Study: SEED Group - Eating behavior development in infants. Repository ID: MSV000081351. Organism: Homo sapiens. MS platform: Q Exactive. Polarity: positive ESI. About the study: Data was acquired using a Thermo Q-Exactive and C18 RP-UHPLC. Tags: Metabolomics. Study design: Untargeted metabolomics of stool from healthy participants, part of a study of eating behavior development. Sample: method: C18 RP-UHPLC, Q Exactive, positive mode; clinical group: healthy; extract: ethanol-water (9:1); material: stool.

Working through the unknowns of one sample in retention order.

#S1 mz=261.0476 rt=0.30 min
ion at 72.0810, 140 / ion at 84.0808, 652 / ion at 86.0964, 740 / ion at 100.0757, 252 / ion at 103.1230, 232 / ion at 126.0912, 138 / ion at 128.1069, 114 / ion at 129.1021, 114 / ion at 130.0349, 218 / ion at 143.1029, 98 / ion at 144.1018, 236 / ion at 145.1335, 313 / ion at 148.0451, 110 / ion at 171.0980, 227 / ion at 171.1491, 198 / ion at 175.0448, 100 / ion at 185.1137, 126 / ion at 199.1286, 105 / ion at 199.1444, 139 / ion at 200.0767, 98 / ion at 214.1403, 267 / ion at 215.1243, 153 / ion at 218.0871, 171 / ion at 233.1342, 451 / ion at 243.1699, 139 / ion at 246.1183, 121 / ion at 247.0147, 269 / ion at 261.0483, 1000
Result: No confident formula. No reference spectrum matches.

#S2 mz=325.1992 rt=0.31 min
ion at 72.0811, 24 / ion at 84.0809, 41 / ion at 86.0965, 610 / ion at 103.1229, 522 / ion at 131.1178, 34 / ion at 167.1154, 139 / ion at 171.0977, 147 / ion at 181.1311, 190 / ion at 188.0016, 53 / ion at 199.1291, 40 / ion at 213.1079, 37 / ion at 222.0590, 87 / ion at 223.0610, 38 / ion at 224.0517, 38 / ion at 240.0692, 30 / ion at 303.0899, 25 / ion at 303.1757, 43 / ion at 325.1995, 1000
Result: Tentatively N1,N12-Diacetylspermine, CC(=O)NCCCNCCCCNCCCNC(C)=O (C14H30N4O2, [M+K]+). This ion alone may not settle the call.

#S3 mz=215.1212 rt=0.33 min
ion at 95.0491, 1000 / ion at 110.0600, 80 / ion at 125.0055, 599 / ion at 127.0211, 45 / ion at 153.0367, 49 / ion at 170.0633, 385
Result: Precursor loses C2H7N to 170.0633. Fragments: 170.0633 C8H12NOS+, 95.0491 C6H7O+. [M+H]+ of C10H18N2OS, probably CN(C)Cc1ccc(CSCCN)o1.
Structure candidates for C10H18N2OS [M+H]+, most likely first: CN(C)Cc1ccc(CSCCN)o1 72%; CCNSCc1ccc(CN(C)C)o1 4%; something else 24%

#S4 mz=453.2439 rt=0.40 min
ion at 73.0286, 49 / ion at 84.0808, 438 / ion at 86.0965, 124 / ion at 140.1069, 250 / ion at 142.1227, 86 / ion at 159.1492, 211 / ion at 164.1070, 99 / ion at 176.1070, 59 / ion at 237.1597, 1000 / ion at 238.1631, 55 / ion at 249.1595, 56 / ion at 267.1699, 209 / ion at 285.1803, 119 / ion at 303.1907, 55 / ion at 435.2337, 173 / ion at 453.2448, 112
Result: Precursor loses H2O to 435.2337. By mass alone: 159.1492 C8H19N2O+, 140.1069 C8H14NO+, 84.0808 C5H10N+. Often a marker: 84.0808 (lysine or pipecolate immonium); isomers are possible. Tentative formulas, best first: C20H33N6O6+ 0.12. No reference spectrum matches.

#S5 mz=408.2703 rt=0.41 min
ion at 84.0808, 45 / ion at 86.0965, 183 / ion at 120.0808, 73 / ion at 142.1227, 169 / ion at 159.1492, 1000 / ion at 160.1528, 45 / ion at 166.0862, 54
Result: By mass alone: 159.1492 C8H19N2O+, 142.1227 C8H16NO+, 86.0965 C5H12N+. Often a marker: 86.0965 (leucine or isoleucine immonium); isomers are possible. No confident formula. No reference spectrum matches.

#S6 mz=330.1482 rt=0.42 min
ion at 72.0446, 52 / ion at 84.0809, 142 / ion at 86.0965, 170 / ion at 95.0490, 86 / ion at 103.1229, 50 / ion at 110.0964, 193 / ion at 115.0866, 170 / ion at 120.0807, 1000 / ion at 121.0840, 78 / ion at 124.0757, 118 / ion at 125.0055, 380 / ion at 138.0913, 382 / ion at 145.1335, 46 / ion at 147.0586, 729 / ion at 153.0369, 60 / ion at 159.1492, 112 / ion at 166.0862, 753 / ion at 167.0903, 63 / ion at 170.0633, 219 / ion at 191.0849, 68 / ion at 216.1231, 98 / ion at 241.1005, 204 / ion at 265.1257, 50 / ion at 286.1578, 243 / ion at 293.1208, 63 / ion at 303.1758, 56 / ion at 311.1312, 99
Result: Precursor loses CO2 to 286.1578. By mass alone: 138.0913 C8H12NO+, 120.0807 C8H10N+, 110.0964 C7H12N+. Often a marker: 120.0807 (phenylalanine immonium); isomers are possible. Tentative formulas, best first: C14H24N3O4S+ 0.50. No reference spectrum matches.

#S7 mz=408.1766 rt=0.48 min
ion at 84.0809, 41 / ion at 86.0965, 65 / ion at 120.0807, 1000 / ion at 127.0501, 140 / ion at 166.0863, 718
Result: Assigned ions: 166.0863 C9H12NO2+, 120.0807 C8H10N+. C19H26N3O7+; most likely C19H25N3O7 as [M+H]+. No structure assigned.

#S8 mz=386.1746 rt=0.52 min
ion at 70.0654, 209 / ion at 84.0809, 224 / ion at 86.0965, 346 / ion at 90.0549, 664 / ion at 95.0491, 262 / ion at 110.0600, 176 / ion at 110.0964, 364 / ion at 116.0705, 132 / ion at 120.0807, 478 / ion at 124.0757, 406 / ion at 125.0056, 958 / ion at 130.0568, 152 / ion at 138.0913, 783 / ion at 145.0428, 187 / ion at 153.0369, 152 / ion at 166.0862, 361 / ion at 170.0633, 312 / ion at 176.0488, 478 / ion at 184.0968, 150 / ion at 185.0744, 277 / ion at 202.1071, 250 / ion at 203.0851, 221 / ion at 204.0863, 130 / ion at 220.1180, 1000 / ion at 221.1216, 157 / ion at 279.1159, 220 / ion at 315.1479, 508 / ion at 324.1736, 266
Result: By mass alone: 138.0913 C8H12NO+, 120.0807 C8H10N+, 90.0549 C3H8NO2+. Often a marker: 120.0807 (phenylalanine immonium); isomers are possible. Tentative formulas, best first: C17H28N3O5S+ 0.23. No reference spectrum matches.

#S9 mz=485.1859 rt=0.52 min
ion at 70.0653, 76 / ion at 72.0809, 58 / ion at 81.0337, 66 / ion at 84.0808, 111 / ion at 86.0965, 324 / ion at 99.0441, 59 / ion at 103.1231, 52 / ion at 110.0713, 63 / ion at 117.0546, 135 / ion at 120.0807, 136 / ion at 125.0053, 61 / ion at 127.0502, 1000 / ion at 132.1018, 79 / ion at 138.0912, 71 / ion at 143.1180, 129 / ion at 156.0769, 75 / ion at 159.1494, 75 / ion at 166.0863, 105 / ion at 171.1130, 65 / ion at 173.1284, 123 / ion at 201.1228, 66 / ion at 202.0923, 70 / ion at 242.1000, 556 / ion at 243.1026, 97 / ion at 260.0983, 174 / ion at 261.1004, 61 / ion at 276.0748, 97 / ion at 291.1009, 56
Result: By mass alone: 127.0502 C5H7N2O2+, 120.0807 C8H10N+, 86.0965 C5H12N+. Often a marker: 86.0965 (leucine or isoleucine immonium); isomers are possible. No confident formula. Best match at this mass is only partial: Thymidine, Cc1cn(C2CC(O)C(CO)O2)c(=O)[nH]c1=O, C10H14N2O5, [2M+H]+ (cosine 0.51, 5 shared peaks).

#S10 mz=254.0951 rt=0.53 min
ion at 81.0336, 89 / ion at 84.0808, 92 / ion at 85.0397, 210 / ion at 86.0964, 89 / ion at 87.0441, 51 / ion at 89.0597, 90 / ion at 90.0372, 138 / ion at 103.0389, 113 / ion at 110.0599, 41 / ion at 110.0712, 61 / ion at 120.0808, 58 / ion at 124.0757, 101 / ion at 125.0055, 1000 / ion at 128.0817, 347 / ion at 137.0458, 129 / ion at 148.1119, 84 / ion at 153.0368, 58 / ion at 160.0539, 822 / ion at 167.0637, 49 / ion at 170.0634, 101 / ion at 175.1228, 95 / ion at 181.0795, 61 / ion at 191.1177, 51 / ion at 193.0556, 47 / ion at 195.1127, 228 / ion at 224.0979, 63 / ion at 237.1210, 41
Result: Fragments: 160.0539 C5H10N3OS+, 125.0055 C6H5OS+. Ion formula probably C11H16N3O2S+.

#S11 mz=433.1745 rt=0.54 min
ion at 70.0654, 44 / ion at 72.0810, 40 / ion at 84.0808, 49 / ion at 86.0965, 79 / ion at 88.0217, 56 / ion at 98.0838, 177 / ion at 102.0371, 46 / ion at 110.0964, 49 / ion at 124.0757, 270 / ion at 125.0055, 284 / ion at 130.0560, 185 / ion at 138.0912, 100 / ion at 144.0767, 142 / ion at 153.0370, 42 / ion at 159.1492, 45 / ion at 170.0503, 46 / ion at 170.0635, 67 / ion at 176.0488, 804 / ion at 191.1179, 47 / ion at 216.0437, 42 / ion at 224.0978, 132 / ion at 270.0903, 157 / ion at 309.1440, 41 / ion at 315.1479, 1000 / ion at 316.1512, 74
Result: By mass alone: 144.0767 C5H10N3O2+, 138.0912 C8H12NO+, 124.0757 C7H10NO+. Tentative formulas, best first: C17H29N4O7S+ 0.20. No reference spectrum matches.

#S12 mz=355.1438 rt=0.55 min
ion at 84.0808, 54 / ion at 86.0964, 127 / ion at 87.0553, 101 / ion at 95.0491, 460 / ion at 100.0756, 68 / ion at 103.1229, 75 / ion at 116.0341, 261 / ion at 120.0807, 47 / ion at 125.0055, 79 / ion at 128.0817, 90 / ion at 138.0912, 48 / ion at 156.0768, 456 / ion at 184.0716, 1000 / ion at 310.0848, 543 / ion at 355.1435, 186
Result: By mass alone: 156.0768 C6H10N3O2+, 116.0341 C4H6NO3+, 95.0491 C6H7O+. No confident formula. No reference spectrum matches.

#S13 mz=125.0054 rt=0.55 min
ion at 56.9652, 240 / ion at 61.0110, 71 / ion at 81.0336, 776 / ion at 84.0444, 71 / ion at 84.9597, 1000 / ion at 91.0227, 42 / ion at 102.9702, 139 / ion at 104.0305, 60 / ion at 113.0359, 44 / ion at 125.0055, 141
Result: No confident formula. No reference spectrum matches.

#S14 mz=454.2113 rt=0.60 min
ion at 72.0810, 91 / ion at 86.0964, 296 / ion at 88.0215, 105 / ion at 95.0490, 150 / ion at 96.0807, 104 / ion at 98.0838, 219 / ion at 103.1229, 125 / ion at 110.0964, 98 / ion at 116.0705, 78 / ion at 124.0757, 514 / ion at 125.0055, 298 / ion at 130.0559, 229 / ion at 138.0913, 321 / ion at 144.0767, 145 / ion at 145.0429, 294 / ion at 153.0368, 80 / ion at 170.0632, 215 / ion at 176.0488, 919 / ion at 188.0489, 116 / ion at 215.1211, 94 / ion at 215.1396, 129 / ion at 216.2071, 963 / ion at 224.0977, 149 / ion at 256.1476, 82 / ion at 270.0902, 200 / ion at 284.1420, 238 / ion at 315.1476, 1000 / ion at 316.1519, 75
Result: By mass alone: 138.0913 C8H12NO+, 124.0757 C7H10NO+, 86.0964 C5H12N+. Often a marker: 86.0964 (leucine or isoleucine immonium); isomers are possible. Tentative formulas, best first: C20H32N5O5S+ 0.19. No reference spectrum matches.

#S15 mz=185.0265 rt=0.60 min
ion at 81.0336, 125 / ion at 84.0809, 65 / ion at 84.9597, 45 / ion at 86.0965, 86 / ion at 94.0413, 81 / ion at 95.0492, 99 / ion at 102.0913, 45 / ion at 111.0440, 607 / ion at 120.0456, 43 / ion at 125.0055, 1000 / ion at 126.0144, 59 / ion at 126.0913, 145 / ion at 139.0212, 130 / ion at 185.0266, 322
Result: Precursor loses CH2O2 to 139.0212, C2H4O2 to 125.0055. Main product ions: 139.0212 C7H7OS+, 125.0055 C6H5OS+, 111.0440 C6H7O2+, 95.0492 C6H7O+, 81.0336 C5H5O+. Ion formula probably C8H9O3S+.
Structure candidates for C8H8O3S [M+H]+, most likely first: 2-(4-hydroxyphenyl)sulfanylacetic acid, O=C(O)CSc1ccc(O)cc1 26%; something else 74%

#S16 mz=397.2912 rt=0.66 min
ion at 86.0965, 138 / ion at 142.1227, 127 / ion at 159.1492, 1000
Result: By mass alone: 159.1492 C8H19N2O+, 142.1227 C8H16NO+, 86.0965 C5H12N+. Tentative formulas, best first: C19H37N6O3+ 0.17. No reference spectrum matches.

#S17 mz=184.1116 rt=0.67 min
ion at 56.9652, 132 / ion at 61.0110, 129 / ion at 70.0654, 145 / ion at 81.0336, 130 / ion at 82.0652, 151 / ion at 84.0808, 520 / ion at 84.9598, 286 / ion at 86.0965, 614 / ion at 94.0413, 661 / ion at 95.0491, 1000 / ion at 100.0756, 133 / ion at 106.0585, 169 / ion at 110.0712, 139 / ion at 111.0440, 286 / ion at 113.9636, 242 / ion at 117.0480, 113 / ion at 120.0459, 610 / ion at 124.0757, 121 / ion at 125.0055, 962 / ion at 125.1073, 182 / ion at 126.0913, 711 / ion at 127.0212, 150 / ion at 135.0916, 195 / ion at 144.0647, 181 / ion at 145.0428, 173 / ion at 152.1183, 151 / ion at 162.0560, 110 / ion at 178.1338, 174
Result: By mass alone: 84.0808 C5H10N+, 82.0652 C5H8N+, 70.0654 C4H8N+. Often a marker: 84.0808 (lysine or pipecolate immonium); isomers are possible. No confident formula. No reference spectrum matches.

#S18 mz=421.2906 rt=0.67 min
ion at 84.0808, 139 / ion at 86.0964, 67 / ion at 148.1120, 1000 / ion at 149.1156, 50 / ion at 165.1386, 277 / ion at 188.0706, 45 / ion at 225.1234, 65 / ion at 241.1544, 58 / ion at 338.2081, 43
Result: By mass alone: 165.1386 C10H17N2+, 148.1120 C10H14N+, 84.0808 C5H10N+. Tentative formulas, best first: C20H41N2O7+ 0.38. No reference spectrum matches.

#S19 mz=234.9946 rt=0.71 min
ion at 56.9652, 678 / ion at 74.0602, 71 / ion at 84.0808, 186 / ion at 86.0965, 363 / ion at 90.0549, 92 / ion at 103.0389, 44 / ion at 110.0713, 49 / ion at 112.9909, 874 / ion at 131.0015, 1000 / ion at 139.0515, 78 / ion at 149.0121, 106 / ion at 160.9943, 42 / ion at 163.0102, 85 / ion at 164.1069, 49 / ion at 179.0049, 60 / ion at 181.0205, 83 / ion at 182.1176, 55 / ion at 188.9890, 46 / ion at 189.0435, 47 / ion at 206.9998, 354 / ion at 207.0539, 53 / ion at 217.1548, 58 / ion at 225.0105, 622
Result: Precursor loses CO to 206.9998. No confident formula. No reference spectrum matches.
